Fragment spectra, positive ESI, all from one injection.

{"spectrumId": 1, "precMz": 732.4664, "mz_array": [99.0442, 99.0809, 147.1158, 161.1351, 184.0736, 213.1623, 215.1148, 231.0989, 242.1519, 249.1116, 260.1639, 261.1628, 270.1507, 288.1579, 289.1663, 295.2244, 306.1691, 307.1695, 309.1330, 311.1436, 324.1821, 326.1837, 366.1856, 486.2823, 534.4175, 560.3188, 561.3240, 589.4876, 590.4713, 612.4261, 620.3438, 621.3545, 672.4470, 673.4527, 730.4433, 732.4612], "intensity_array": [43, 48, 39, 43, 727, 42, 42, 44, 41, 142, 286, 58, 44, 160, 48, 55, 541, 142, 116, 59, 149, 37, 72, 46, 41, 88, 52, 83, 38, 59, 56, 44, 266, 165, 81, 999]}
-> Losses from the precursor: C2H4O2 to 672.4470. By mass alone: 99.0809 C6H11O+, 99.0442 C5H7O2+. No formula scored well. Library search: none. tR 8.3 min.

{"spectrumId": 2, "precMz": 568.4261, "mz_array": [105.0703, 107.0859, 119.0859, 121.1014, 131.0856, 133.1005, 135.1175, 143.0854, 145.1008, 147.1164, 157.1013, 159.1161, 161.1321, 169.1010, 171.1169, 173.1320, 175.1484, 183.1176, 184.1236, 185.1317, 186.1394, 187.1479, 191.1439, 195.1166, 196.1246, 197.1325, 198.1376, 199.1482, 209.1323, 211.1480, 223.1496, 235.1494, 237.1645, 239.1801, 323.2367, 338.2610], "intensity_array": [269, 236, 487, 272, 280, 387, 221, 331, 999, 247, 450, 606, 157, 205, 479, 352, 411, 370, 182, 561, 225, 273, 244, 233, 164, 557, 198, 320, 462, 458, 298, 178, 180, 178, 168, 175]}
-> By mass alone: 173.1320 C13H17+, 171.1169 C13H15+, 169.1010 C13H13+, 161.1321 C12H17+, 159.1161 C12H15+, 157.1013 C12H13+, 147.1164 C11H15+, 145.1008 C11H13+, 143.0854 C11H11+, 135.1175 C10H15+, 133.1005 C10H13+, 131.0856 C10H11+, 121.1014 C9H13+, 119.0859 C9H11+, 107.0859 C8H11+, 105.0703 C8H9+. Ranked ion formulas (unconfirmed): C38H54N3O+, score 0.08. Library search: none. tR 8.3 min.

{"spectrumId": 3, "precMz": 560.3911, "mz_array": [162.1295, 163.1111, 181.1196, 190.1219, 191.1241, 208.1320, 209.1357, 213.0786, 216.1051, 218.1203, 219.1230, 234.1148, 236.1286, 241.1031, 252.1229, 254.1377, 255.1430, 260.1305, 276.1189, 303.1569, 304.1600, 305.1714, 306.1800, 336.1430, 386.2353, 388.2451, 389.2505, 448.2661, 449.2660, 498.3585, 500.3702, 501.3712, 502.3820, 519.3486, 558.3757, 560.3904], "intensity_array": [37, 62, 16, 102, 21, 122, 27, 21, 19, 38, 18, 33, 158, 18, 76, 364, 68, 20, 49, 46, 19, 135, 41, 45, 37, 319, 48, 172, 44, 25, 349, 148, 23, 40, 53, 999], "assignment": ["", "C11H15O+", "C9H18NaO2+", "C12H16NO+", "", "C12H18NO2+", "", "", "", "", "", "", "C13H18NO3+", "", "C13H18NO4+", "C13H20NO4+", "", "", "C13H19NNaO4+", "C16H24NaO4+", "", "C16H26NaO4+", "", "C15H23NNaO6+", "", "C21H35NNaO4+ (C10H20O2 lost)", "", "C23H39NNaO6+ (C8H16 lost)", "", "", "C29H51NNaO4+ (C2H4O2 lost)", "", "", "", "", "C31H55NNaO6+ precursor"]}
-> Ion C31H55NNaO6+, likely [M+Na]+ of C31H55NO6; structure open. Estimated probability 0.83. tR 8.3 min.

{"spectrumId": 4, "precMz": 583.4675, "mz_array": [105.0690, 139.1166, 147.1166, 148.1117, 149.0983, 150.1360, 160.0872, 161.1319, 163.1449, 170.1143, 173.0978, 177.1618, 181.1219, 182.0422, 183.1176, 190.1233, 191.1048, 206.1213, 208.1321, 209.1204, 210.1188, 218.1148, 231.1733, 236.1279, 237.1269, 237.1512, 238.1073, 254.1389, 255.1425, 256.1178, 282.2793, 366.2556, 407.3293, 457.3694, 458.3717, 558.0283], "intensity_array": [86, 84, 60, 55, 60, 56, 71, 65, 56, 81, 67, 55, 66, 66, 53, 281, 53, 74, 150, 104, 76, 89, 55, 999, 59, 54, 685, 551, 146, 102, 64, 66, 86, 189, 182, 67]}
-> By mass alone: 161.1319 C12H17+, 148.1117 C10H14N+, 147.1166 C11H15+, 105.0690 C8H9+. No formula scored well. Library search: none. tR 8.4 min.

{"spectrumId": 5, "precMz": 415.3565, "mz_array": [95.0880, 107.0860, 109.1013, 119.0838, 121.1035, 123.1183, 133.1011, 135.1159, 137.1320, 145.1006, 147.1177, 149.0957, 151.1473, 157.1012, 159.1167, 161.0942, 163.1119, 173.1335, 175.1124, 177.1255, 177.1648, 187.1468, 197.1311, 199.1474, 213.1631, 225.1626, 227.1783, 243.1751, 253.1945, 271.2053, 301.1428, 379.3372, 397.3471, 398.3477, 413.2656, 415.3566], "intensity_array": [90, 84, 103, 52, 91, 70, 96, 86, 61, 95, 79, 78, 51, 103, 155, 56, 89, 99, 272, 64, 56, 55, 70, 78, 83, 71, 60, 53, 55, 84, 85, 177, 301, 55, 110, 999], "assignment": ["", "C8H11+", "C8H13+", "", "", "", "C10H13+", "C10H15+", "C10H17+", "C11H13+", "C11H15+", "C10H13O+", "C11H19+", "C12H13+", "C12H15+", "", "C11H15O+", "", "C12H15O+", "", "", "", "", "C15H19+", "C16H21+", "C17H21+ (C11H26O2 lost)", "C17H23+ (C11H24O2 lost)", "C17H23O+ (C11H24O lost)", "", "C19H27O+ (C9H20O lost)", "", "C28H43+ (2 H2O lost)", "C28H45O+ (H2O lost)", "", "", "C28H47O2+ precursor"]}
-> Ion C28H47O2+, likely [M+H]+ of C28H46O2; structure open. Likely class: Steroids and steroid derivatives. Estimated probability 0.82. tR 8.4 min.
Candidates for C28H46O2 [M+H]+, with the chance of each: CC(C)C(C)CCC(C)C1CCC2C3C(C=O)=C4CC(O)CCC4(C)C3CCC12C (0.17); 7-Ketocampesterol, CC(C)C(C)CCC(C)C1CCC2C3C(=O)C=C4CC(O)CCC4(C)C3CCC12C (0.12); CCC(CCCC1CCC2C3C(=O)C=C4CC(O)CCC4(C)C3CCC12C)C(C)C (0.03); none of these (0.68)

{"spectrumId": 6, "precMz": 413.2657, "mz_array": [105.0697, 107.0834, 109.1005, 117.0703, 119.0872, 121.0995, 123.1168, 131.0858, 133.1009, 143.0879, 145.1006, 147.1166, 149.1326, 151.0760, 151.1481, 159.1185, 160.1190, 161.1331, 163.1071, 163.1545, 173.1311, 174.1420, 177.1311, 185.1313, 187.1498, 199.1472, 200.1541, 201.1647, 213.1618, 214.1651, 215.1772, 231.1718, 255.2122, 283.2436, 395.3688, 396.3658], "intensity_array": [232, 193, 142, 161, 237, 127, 155, 325, 286, 132, 326, 384, 121, 148, 119, 999, 185, 606, 123, 186, 686, 118, 175, 248, 198, 612, 248, 166, 524, 173, 194, 118, 188, 118, 784, 313], "assignment": ["C8H9+", "", "C8H13+", "C9H9+", "", "", "C9H15+", "C10H11+", "C10H13+", "", "C11H13+", "C11H15+", "C11H17+", "C9H11O2+", "C11H19+", "", "", "C12H17+", "", "", "", "", "", "", "", "C15H19+", "", "", "", "", "", "C14H24NaO+ (C10H14O3 lost)", "", "", "", ""]}
-> Ion C24H38NaO4+, likely [M+Na]+ of C24H38O4; structure open. Estimated probability 0.91. tR 8.4 min.

{"spectrumId": 7, "precMz": 395.3666, "mz_array": [95.0870, 105.0705, 107.0865, 109.1016, 117.0704, 119.0863, 121.0997, 123.1159, 129.0680, 131.0853, 133.1016, 135.1172, 137.1319, 143.0850, 145.1012, 146.1047, 147.1166, 149.1324, 157.1013, 159.1176, 160.1186, 161.1325, 171.1172, 173.1324, 175.1482, 185.1324, 187.1505, 189.1650, 199.1491, 201.1638, 213.1634, 214.1687, 227.1776, 241.1934, 255.2128, 395.3668], "intensity_array": [237, 285, 254, 200, 170, 186, 117, 99, 92, 266, 445, 167, 66, 159, 999, 154, 618, 88, 256, 819, 106, 265, 133, 310, 89, 185, 121, 77, 304, 127, 283, 64, 115, 167, 120, 528], "assignment": ["", "C8H9+", "", "C8H13+", "C9H9+", "C9H11+", "", "C9H15+", "", "C10H11+", "C10H13+", "C10H15+", "C10H17+", "C11H11+", "C11H13+", "", "C11H15+", "C11H17+", "C12H13+", "C12H15+", "", "C12H17+", "C13H15+", "C13H17+", "C13H19+", "C14H17+", "", "", "", "C15H21+ (C14H26 lost)", "C16H21+ (C13H26 lost)", "", "", "", "", "C29H47+ precursor"]}
-> Best ion formula, uncertain: C29H47+. Likely class: Steroids and steroid derivatives. Estimated probability 0.88. tR 8.4 min.
Candidates, with the chance of each: Ikshusterol, CCC(CCC(C)C1CCC2C3C(O)C=C4CC(O)CCC4(C)C3CCC12C)C(C)C as [M+H-2H2O]+ (0.19); Stigmast-4-ene-3,6-diol, CCC(CCC(C)C1CCC2C3CC(O)C4=CC(O)CCC4(C)C3CCC12C)C(C)C as [M+H-2H2O]+ (0.04); CCC(CCC(C)C1CCC2C3C=CC4=CC=CCC4(C)C3CCC12C)C(C)C as [M+H]+ (0.04); none of these (0.73)

{"spectrumId": 8, "precMz": 483.3828, "mz_array": [107.0874, 109.1005, 119.0865, 121.1005, 123.1172, 135.1170, 137.1327, 145.1028, 147.1168, 149.1334, 159.1181, 161.1316, 163.1473, 171.1173, 173.1310, 175.1473, 177.1614, 187.1485, 189.1617, 191.1788, 199.1485, 201.1640, 203.1783, 205.1954, 213.1646, 217.1566, 217.1971, 218.1666, 219.1740, 231.2115, 269.2241, 309.2546, 335.2766, 405.3497, 406.3565, 423.3640], "intensity_array": [290, 366, 210, 306, 193, 288, 332, 319, 343, 340, 392, 480, 219, 224, 379, 447, 429, 428, 494, 302, 299, 480, 176, 182, 259, 999, 213, 179, 499, 186, 219, 212, 233, 731, 212, 413], "assignment": ["", "C8H13+", "", "C9H13+", "C9H15+", "C10H15+", "C10H17+", "", "C11H15+", "", "", "C12H17+", "C12H19+", "C13H15+", "", "C13H19+", "", "C14H19+", "", "C14H23+", "C15H19+", "C15H21+", "C15H23+", "C15H25+", "C16H21+", "", "", "C15H22O+•", "C15H23O+", "C17H27+", "", "", "", "C30H45+ (C2H6O3 lost)", "", "C30H47O+ (C2H4O2 lost)"]}
-> Ion C32H51O3+, likely [M+H]+ of C32H50O3; structure open. Likely class: Prenol lipids. Estimated probability 0.96. tR 8.5 min.

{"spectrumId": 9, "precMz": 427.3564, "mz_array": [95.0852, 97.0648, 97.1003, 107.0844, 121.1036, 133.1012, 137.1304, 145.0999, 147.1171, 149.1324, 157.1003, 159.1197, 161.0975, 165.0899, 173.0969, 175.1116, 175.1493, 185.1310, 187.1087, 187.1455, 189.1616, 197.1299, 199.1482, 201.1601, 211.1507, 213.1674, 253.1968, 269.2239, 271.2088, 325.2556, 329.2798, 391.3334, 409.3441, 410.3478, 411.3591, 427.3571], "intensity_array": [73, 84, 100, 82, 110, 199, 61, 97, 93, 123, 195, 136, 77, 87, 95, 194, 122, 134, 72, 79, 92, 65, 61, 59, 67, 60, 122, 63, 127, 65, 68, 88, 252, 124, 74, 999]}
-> Ion formula C29H47O2+; adduct and structure open. A better scan would help confirm this. tR 8.5 min.

{"spectrumId": 10, "precMz": 606.4357, "mz_array": [149.0953, 172.1122, 189.1264, 190.1243, 216.1384, 217.1223, 218.1246, 219.1387, 234.1466, 235.1332, 236.1372, 258.1495, 259.1508, 276.1593, 277.1617, 294.1676, 304.1544, 322.1652, 323.1712, 336.1811, 337.1842, 364.1745, 382.1884, 434.2905, 435.2933, 448.3085, 494.3108, 606.4387], "intensity_array": [58, 43, 115, 166, 44, 404, 65, 49, 67, 334, 61, 500, 83, 999, 136, 77, 76, 549, 69, 409, 97, 119, 84, 287, 98, 41, 67, 164], "assignment": ["C10H13O+", "C12H14N+", "C13H17O+", "", "C14H18NO+", "C14H17O2+", "", "C14H19O2+", "", "C14H19O3+", "", "C16H20NO2+", "", "C16H22NO3+", "", "", "C17H22NO4+", "C17H24NO5+", "", "C18H26NO5+", "", "C19H26NO6+", "", "C25H40NO5+ (C10H20O2 lost)", "", "", "C27H44NO7+ (C8H16 lost)", "C35H60NO7+ precursor"]}
-> Best ion formula, uncertain: C35H60NO7+. A better scan would help confirm this. Estimated probability 0.73. tR 8.5 min.

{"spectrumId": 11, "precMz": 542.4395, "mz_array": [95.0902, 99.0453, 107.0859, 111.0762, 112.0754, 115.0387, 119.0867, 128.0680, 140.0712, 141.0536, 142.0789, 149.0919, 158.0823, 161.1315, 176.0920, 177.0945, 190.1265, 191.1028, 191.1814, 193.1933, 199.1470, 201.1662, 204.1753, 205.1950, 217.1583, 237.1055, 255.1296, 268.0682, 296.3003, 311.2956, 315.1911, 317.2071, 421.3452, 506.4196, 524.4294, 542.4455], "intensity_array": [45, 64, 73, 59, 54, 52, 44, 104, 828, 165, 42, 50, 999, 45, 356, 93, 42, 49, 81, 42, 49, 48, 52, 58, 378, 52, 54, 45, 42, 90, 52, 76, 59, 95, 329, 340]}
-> Losses from the precursor: H2O to 524.4294. By mass alone: 140.0712 C7H10NO2+, 115.0387 C5H7O3+, 107.0859 C8H11+. No formula scored well. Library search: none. tR 8.5 min.

{"spectrumId": 12, "precMz": 481.3668, "mz_array": [95.0873, 109.1007, 121.1018, 123.1171, 135.0797, 135.1145, 161.1307, 163.1449, 175.1112, 175.1499, 177.1639, 187.1130, 189.1272, 189.1621, 191.1779, 201.1278, 202.1285, 215.1436, 217.1583, 219.1386, 219.1743, 220.1779, 233.1888, 257.1914, 353.2836], "intensity_array": [47, 100, 45, 93, 103, 53, 50, 46, 60, 114, 293, 78, 93, 68, 68, 296, 58, 85, 44, 332, 999, 91, 88, 47, 123], "assignment": ["", "C8H13+", "C9H13+", "C9H15+", "C9H11O+", "", "", "", "C12H15O+", "", "C13H21+", "", "C13H17O+", "", "", "C14H17O+", "", "C15H19O+", "C15H21O+", "C14H19O2+", "C15H23O+", "", "C16H25O+", "", "C25H37O+ (C7H12O2 lost)"]}
-> Ion C32H49O3+, likely [M+H]+ of C32H48O3; structure open. Estimated probability 0.78. tR 8.6 min.

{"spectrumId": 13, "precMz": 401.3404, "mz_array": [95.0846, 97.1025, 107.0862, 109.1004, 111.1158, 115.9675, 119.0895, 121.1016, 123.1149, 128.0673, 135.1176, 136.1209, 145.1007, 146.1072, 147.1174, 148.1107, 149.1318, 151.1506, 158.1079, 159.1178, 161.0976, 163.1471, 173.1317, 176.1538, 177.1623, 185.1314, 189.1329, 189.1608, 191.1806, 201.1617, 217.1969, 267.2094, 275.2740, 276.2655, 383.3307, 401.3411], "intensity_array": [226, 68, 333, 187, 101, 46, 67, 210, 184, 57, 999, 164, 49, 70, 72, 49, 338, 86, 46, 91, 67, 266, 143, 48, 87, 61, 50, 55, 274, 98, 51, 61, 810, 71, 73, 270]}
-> By mass alone: 173.1317 C13H17+, 149.1318 C11H17+, 147.1174 C11H15+, 121.1016 C9H13+, 109.1004 C8H13+, 107.0862 C8H11+. No formula scored well. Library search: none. tR 8.6 min.

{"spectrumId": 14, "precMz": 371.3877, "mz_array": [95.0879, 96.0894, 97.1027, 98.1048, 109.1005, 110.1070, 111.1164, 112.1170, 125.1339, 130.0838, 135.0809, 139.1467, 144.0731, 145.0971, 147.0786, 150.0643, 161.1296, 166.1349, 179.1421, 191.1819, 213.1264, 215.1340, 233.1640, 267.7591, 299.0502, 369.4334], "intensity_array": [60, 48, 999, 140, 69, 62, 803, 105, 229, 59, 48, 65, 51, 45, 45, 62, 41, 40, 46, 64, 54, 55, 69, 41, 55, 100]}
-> Best ion formula, uncertain: C24H51O2+. A better scan would help confirm this. Some main peaks are unassigned, so the spectrum may be mixed. tR 8.6 min.

{"spectrumId": 15, "precMz": 714.5501, "mz_array": [233.2255, 250.2522, 262.2523, 263.2552, 272.2574, 280.2628, 516.4771, 517.4807, 534.4860], "intensity_array": [49, 109, 999, 164, 43, 125, 108, 40, 70], "assignment": ["C17H29+", "C17H32N+", "C18H32N+", "", "C16H34NO2+", "C18H34NO+", "C34H62NO2+ (C6H14O7 lost)", "", "C34H64NO3+ (C6H12O6 lost)"]}
-> Tentatively the lipid HexCer 34:2;O3 (C40H75NO9, [M+H]+). Estimated probability 0.53. tR 8.6 min.

{"spectrumId": 16, "precMz": 429.3723, "mz_array": [95.0850, 107.0852, 109.1026, 119.0857, 123.1171, 133.1003, 135.1161, 145.1011, 147.1157, 149.0958, 151.0385, 157.1012, 159.1171, 161.0967, 161.1336, 163.1115, 171.1162, 173.1329, 175.1123, 176.1171, 177.1281, 187.1490, 189.1286, 197.1326, 201.1273, 211.1468, 213.1658, 215.1420, 229.1561, 239.1796, 253.1948, 271.2072, 393.3511, 411.3615, 412.3641, 429.3723], "intensity_array": [119, 54, 50, 78, 63, 83, 111, 107, 107, 59, 63, 152, 192, 87, 78, 123, 92, 68, 306, 51, 59, 69, 67, 62, 54, 66, 69, 63, 51, 80, 95, 76, 113, 304, 104, 999], "assignment": ["C7H11+", "C8H11+", "", "C9H11+", "C9H15+", "C10H13+", "C10H15+", "C11H13+", "", "C10H13O+", "", "C12H13+", "C12H15+", "C11H13O+", "", "C11H15O+", "C13H15+", "C13H17+", "C12H15O+", "", "C12H17O+", "", "", "C15H17+", "C14H17O+", "", "", "C15H19O+", "", "", "", "", "C29H45+ (2 H2O lost)", "C29H47O+ (H2O lost)", "", "C29H49O2+ precursor"]}
-> [M+H]+ of C29H48O2; a weak lead is CCC(CCC(C)C1CCC2C3C(=O)C=C4CC(O)CCC4(C)C3CCC12C)C(C)C or something close to it. Likely class: Steroids and steroid derivatives. Estimated probability 0.50. tR 8.6 min.
Candidates for C29H48O2 [M+H]+, with the chance of each: CCC(CCC(C)C1CCC2C3C(=O)C=C4CC(O)CCC4(C)C3CCC12C)C(C)C (0.24); 6alpha-hydroxystigmast-4-en-3-one, CCC(CCC(C)C1CCC2C3CC(O)C4=CC(=O)CCC4(C)C3CCC12C)C(C)C (0.10); CCC(CCC(C)C1CCC2C3C(C=O)=C4CC(O)CCC4(C)C3CCC12C)C(C)C (0.05); none of these (0.61)

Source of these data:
Organism: Atta texana
MS platform: maXis
Material: fungus garden
Method: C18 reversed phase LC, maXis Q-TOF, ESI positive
Extract: dichloromethane-methanol (2:1)
Setting: fungus garden layer A
Dataset: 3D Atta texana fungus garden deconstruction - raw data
Tags: Atta texana, Fungus-growing Atta texana
